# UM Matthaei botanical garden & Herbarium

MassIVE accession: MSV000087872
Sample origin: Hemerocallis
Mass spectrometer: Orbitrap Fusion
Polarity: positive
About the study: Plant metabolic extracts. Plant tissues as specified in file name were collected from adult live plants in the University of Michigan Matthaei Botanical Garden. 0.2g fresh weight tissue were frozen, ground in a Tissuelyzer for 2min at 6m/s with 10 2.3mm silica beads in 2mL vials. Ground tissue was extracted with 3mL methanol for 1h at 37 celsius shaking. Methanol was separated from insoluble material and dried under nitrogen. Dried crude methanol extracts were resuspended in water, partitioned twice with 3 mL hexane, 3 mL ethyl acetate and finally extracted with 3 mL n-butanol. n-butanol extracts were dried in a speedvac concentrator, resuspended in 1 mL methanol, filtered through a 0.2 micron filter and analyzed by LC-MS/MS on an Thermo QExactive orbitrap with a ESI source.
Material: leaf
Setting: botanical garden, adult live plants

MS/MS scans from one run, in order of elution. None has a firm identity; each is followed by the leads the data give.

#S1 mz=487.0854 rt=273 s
185.0419 16 C6H10NaO5+
324.0237 5 C15H9NaO7+•
325.0314 21 C15H10NaO7+ (C6H10O5 lost)
325.0927 1
335.0941 2
487.0843 100 C21H20NaO12+ precursor
ID: [M+Na]+ of C21H20O12; a weak lead is Hyperoside, O=c1c(OC2OC(CO)C(O)C(O)C2O)c(-c2ccc(O)c(O)c2)oc2cc(O)cc(O)c12 or something close to it. Likely class: Flavonoids.
Ranked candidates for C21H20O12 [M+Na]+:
Hyperoside, O=c1c(OC2OC(CO)C(O)C(O)C2O)c(-c2ccc(O)c(O)c2)oc2cc(O)cc(O)c12, p=0.65
Isoquercitroside, O=c1c(OC2OC(C(O)CO)C(O)C2O)c(-c2ccc(O)c(O)c2)oc2cc(O)cc(O)c12, p=0.08
none of these, p=0.27

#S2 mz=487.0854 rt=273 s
185.0417 15 C6H10NaO5+
243.1325 1
324.0228 5 C15H9NaO7+•
325.0313 22 C15H10NaO7+ (C6H10O5 lost)
325.0864 2
335.0940 8
457.5434 1
462.7072 1
487.0842 100 C21H20NaO12+ precursor
ID: [M+Na]+ of C21H20O12; a weak lead is Hyperoside, O=c1c(OC2OC(CO)C(O)C(O)C2O)c(-c2ccc(O)c(O)c2)oc2cc(O)cc(O)c12 or something close to it. Likely class: Flavonoids.
Ranked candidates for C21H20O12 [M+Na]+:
Hyperoside, O=c1c(OC2OC(CO)C(O)C(O)C2O)c(-c2ccc(O)c(O)c2)oc2cc(O)cc(O)c12, p=0.63
Isoquercitroside, O=c1c(OC2OC(C(O)CO)C(O)C2O)c(-c2ccc(O)c(O)c2)oc2cc(O)cc(O)c12, p=0.08
none of these, p=0.29

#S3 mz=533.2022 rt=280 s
161.0595 12 C10H9O2+
167.0701 100 C9H11O3+
175.0751 48 C11H11O2+
187.0752 19 C12H11O2+
191.0703 13 C11H11O3+
193.0856 19 C11H13O3+
309.1121 13 C19H17O4+
321.1119 22 C20H17O4+
341.1376 26 C20H21O5+ (C7H12O6 lost)
353.1376 28 C21H21O5+ (C6H12O6 lost)
ID: [M+H-H2O]+ of C27H34O12; a weak lead is COc1cc(C2Oc3c(OC)cc(C=CCO)cc3C2COC2OC(CO)C(O)C(O)C2O)cc(OC)c1O or something close to it. Likely class: 2-arylbenzofuran flavonoids.

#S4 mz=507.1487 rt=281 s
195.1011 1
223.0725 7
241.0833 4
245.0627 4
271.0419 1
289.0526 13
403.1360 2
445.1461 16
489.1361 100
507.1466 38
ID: Best ion formula, uncertain: C24H27O12+. This scan alone may not settle the call.

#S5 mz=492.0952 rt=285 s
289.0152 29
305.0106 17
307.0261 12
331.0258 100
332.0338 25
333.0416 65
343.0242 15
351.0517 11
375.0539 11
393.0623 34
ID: Formula candidates: C13H22N3O17+ 0.12. Precursor loses C8H13NO5 to 289.0152.

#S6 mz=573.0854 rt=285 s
82.0658 11
173.0597 2 C11H9O2+
227.0518 12 C8H12NaO6+
271.0420 31 C9H12NaO8+
299.0922 2 C17H15O5+
324.0237 7 C15H9NaO7+•
325.0316 22 C15H10NaO7+
487.0870 8
529.0944 20 C23H22NaO13+ (CO2 lost)
573.0851 100 C24H22NaO15+ precursor
ID: [M+Na]+ of C24H22O15; a weak lead is Quercetin 3-O-malonylglucoside, O=C(O)CC(=O)OCC1OC(Oc2c(-c3ccc(O)c(O)c3)oc3cc(O)cc(O)c3c2=O)C(O)C(O)C1O or something close to it. Likely class: Flavonoids.
Ranked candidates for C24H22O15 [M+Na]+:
Quercetin 3-O-malonylglucoside, O=C(O)CC(=O)OCC1OC(Oc2c(-c3ccc(O)c(O)c3)oc3cc(O)cc(O)c3c2=O)C(O)C(O)C1O, p=0.54
O=C(O)CC(=O)OC1C(O)C(CO)OC(Oc2c(-c3ccc(O)c(O)c3)oc3cc(O)cc(O)c3c2=O)C1O, p=0.07
O=C(O)CC(=O)OC1C(Oc2c(-c3ccc(O)c(O)c3)oc3cc(O)cc(O)c3c2=O)OC(CO)C(O)C1O, p=0.05
none of these, p=0.34

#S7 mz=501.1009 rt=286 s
177.0539 1
185.0419 25 C6H10NaO5+
321.1119 1
338.0385 7 C16H11NaO7+•
339.0472 15 C16H12NaO7+ (C6H10O5 lost)
501.0996 100 C22H22NaO12+ precursor
ID: [M+Na]+ of C22H22O12; a weak lead is Isorhamnetin-3-O-glucoside, COc1cc(-c2oc3cc(O)cc(O)c3c(=O)c2OC2OC(CO)C(O)C(O)C2O)ccc1O or something close to it. Likely class: Flavonoids.
Ranked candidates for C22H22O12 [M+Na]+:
Isorhamnetin-3-O-glucoside, COc1cc(-c2oc3cc(O)cc(O)c3c(=O)c2OC2OC(CO)C(O)C(O)C2O)ccc1O, p=0.65
Rhamnetin 3-galactoside, COc1cc(O)c2c(=O)c(OC3OC(CO)C(O)C(O)C3O)c(-c3ccc(O)c(O)c3)oc2c1, p=0.20
none of these, p=0.15

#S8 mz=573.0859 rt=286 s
82.0660 8
207.1001 4
221.0385 4
227.0518 12 C8H12NaO6+
271.0418 33 C9H12NaO8+
324.0214 7
325.0311 21 C15H10NaO7+
487.0836 7 C21H20NaO12+ (C3H2O3 lost)
529.0964 23 C23H22NaO13+ (CO2 lost)
573.0849 100 C24H22NaO15+ precursor
ID: [M+Na]+ of C24H22O15; a weak lead is Quercetin 3-O-malonylglucoside, O=C(O)CC(=O)OCC1OC(Oc2c(-c3ccc(O)c(O)c3)oc3cc(O)cc(O)c3c2=O)C(O)C(O)C1O or something close to it.
Ranked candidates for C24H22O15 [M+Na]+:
Quercetin 3-O-malonylglucoside, O=C(O)CC(=O)OCC1OC(Oc2c(-c3ccc(O)c(O)c3)oc3cc(O)cc(O)c3c2=O)C(O)C(O)C1O, p=0.54
O=C(O)CC(=O)OC1C(O)C(CO)OC(Oc2c(-c3ccc(O)c(O)c3)oc3cc(O)cc(O)c3c2=O)C1O, p=0.07
O=C(O)CC(=O)OC1C(Oc2c(-c3ccc(O)c(O)c3)oc3cc(O)cc(O)c3c2=O)OC(CO)C(O)C1O, p=0.05
none of these, p=0.34

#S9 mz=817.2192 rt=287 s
85.0288 2
145.0280 5 C9H5O2+
177.0545 100 C10H9O3+
195.0648 1
207.0649 19 C11H11O4+
303.0494 5 C15H11O7+
317.0652 49 C16H13O7+
321.0961 10 C16H17O7+
339.1065 6 C16H19O8+
351.1068 2
ID: [M+H]+ of C38H40O20; a weak lead is COc1cc(C=CC(=O)OCC2OC(OC3C(Oc4c(-c5ccc(O)c(OC)c5)oc5cc(O)cc(O)c5c4=O)OC(CO)C(O)C3O)C(O)C(O)C2O)ccc1O or something close to it. Likely class: Flavonoids.
Ranked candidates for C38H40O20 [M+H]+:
COc1cc(C=CC(=O)OCC2OC(OC3C(Oc4c(-c5ccc(O)c(OC)c5)oc5cc(O)cc(O)c5c4=O)OC(CO)C(O)C3O)C(O)C(O)C2O)ccc1O, p=0.17
COc1cc(C=CC(=O)OCC2OC(Oc3c(-c4ccc(O)c(OC)c4)oc4cc(O)cc(O)c4c3=O)C(OC3OC(CO)C(O)C(O)C3O)C(O)C2O)ccc1O (in silico), p=0.03
COc1cc(C=CC(=O)OCC2OC(Oc3c(-c4ccc(O)c(OC)c4)oc4cc(OC5OC(CO)C(O)C(O)C5O)cc(O)c4c3=O)C(O)C(O)C2O)ccc1O (in silico), p=0.03
none of these, p=0.77

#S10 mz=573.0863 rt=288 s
221.0804 10 C12H13O4+
227.0521 13 C8H12NaO6+
271.0418 34 C9H12NaO8+
325.0309 19 C15H10NaO7+
334.8177 10
334.8517 8
484.5064 6
487.0845 8 C21H20NaO12+ (C3H2O3 lost)
529.0954 19 C23H22NaO13+ (CO2 lost)
573.0853 100 C24H22NaO15+ precursor
ID: [M+Na]+ of C24H22O15; a weak lead is Quercetin 3-O-malonylglucoside, O=C(O)CC(=O)OCC1OC(Oc2c(-c3ccc(O)c(O)c3)oc3cc(O)cc(O)c3c2=O)C(O)C(O)C1O or something close to it. Likely class: Flavonoids.
Ranked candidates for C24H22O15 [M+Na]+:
Quercetin 3-O-malonylglucoside, O=C(O)CC(=O)OCC1OC(Oc2c(-c3ccc(O)c(O)c3)oc3cc(O)cc(O)c3c2=O)C(O)C(O)C1O, p=0.51
O=C(O)CC(=O)OC1C(O)C(CO)OC(Oc2c(-c3ccc(O)c(O)c3)oc3cc(O)cc(O)c3c2=O)C1O, p=0.07
O=C(O)CC(=O)OC1C(Oc2c(-c3ccc(O)c(O)c3)oc3cc(O)cc(O)c3c2=O)OC(CO)C(O)C1O, p=0.05
none of these, p=0.37

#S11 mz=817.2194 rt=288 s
85.0291 3
145.0284 4 C9H5O2+
175.0391 2
177.0545 100 C10H9O3+
195.0647 3
207.0648 16 C11H11O4+
303.0504 3
317.0650 49 C16H13O7+
321.0966 12 C16H17O7+
339.1077 5 C16H19O8+
ID: [M+H]+ of C38H40O20; a weak lead is COc1cc(C=CC(=O)OCC2OC(OC3C(Oc4c(-c5ccc(O)c(OC)c5)oc5cc(O)cc(O)c5c4=O)OC(CO)C(O)C3O)C(O)C(O)C2O)ccc1O or something close to it. Likely class: Flavonoids.
Ranked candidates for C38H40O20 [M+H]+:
COc1cc(C=CC(=O)OCC2OC(OC3C(Oc4c(-c5ccc(O)c(OC)c5)oc5cc(O)cc(O)c5c4=O)OC(CO)C(O)C3O)C(O)C(O)C2O)ccc1O, p=0.17
COc1cc(C=CC(=O)OCC2OC(Oc3c(-c4ccc(O)c(OC)c4)oc4cc(O)cc(O)c4c3=O)C(OC3OC(CO)C(O)C(O)C3O)C(O)C2O)ccc1O (in silico), p=0.03
COc1cc(C=CC(=O)OCC2OC(Oc3c(-c4ccc(O)c(OC)c4)oc4cc(OC5OC(CO)C(O)C(O)C5O)cc(O)c4c3=O)C(O)C(O)C2O)ccc1O (in silico), p=0.03
none of these, p=0.77

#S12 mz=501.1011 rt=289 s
177.0551 1
185.0419 12 C6H10NaO5+
289.0868 1
321.1127 1
338.0386 7 C16H11NaO7+•
339.0471 22 C16H12NaO7+ (C6H10O5 lost)
501.0997 100 C22H22NaO12+ precursor
ID: [M+Na]+ of C22H22O12; a weak lead is Isorhamnetin-3-O-glucoside, COc1cc(-c2oc3cc(O)cc(O)c3c(=O)c2OC2OC(CO)C(O)C(O)C2O)ccc1O or something close to it. Likely class: Flavonoids.
Ranked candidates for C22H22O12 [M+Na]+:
Isorhamnetin-3-O-glucoside, COc1cc(-c2oc3cc(O)cc(O)c3c(=O)c2OC2OC(CO)C(O)C(O)C2O)ccc1O, p=0.65
Rhamnetin 3-galactoside, COc1cc(O)c2c(=O)c(OC3OC(CO)C(O)C(O)C3O)c(-c3ccc(O)c(O)c3)oc2c1, p=0.20
none of these, p=0.15

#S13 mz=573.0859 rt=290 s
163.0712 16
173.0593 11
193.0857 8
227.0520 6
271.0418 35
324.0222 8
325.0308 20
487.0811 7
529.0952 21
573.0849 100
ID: Formula candidates: C16H28N2NaO15P2+ 0.11; C22H25N2O12S2+ 0.08. Precursor loses CO2 to 529.0952.

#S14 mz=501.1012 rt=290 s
50.0115 1
64.8984 1
127.0388 2 C6H7O3+
177.0542 3 C10H9O3+
185.0416 14 C6H10NaO5+
338.0384 8 C16H11NaO7+•
339.0469 21 C16H12NaO7+ (C6H10O5 lost)
364.3824 2
457.2050 5
501.0995 100 C22H22NaO12+ precursor
ID: [M+Na]+ of C22H22O12; a weak lead is Isorhamnetin-3-O-glucoside, COc1cc(-c2oc3cc(O)cc(O)c3c(=O)c2OC2OC(CO)C(O)C(O)C2O)ccc1O or something close to it. Likely class: Flavonoids.
Ranked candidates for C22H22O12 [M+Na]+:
Isorhamnetin-3-O-glucoside, COc1cc(-c2oc3cc(O)cc(O)c3c(=O)c2OC2OC(CO)C(O)C(O)C2O)ccc1O, p=0.63
Rhamnetin 3-galactoside, COc1cc(O)c2c(=O)c(OC3OC(CO)C(O)C(O)C3O)c(-c3ccc(O)c(O)c3)oc2c1, p=0.20
none of these, p=0.17

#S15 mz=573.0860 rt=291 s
82.0656 10
163.0712 14
173.0598 15 C11H9O2+
195.0652 27 C10H11O4+
196.0679 17
271.0421 34 C9H12NaO8+
325.0310 19 C15H10NaO7+
491.1655 13
529.0959 16 C23H22NaO13+ (CO2 lost)
573.0848 100 C24H22NaO15+ precursor
ID: Ion C24H22NaO15+, likely [M+Na]+ of C24H22O15; structure open.
Ranked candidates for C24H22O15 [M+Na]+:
COC(=O)C(=O)OCC1OC(Oc2c(-c3ccc(O)c(O)c3)oc3cc(O)cc(O)c3c2=O)C(O)C(O)C1O, p=0.30
Quercetin 3-O-malonylglucoside, O=C(O)CC(=O)OCC1OC(Oc2c(-c3ccc(O)c(O)c3)oc3cc(O)cc(O)c3c2=O)C(O)C(O)C1O, p=0.11
O=C(O)CC(=O)OC1C(Oc2c(-c3ccc(O)c(O)c3)oc3cc(O)cc(O)c3c2=O)OC(CO)C(O)C1O, p=0.05
none of these, p=0.54
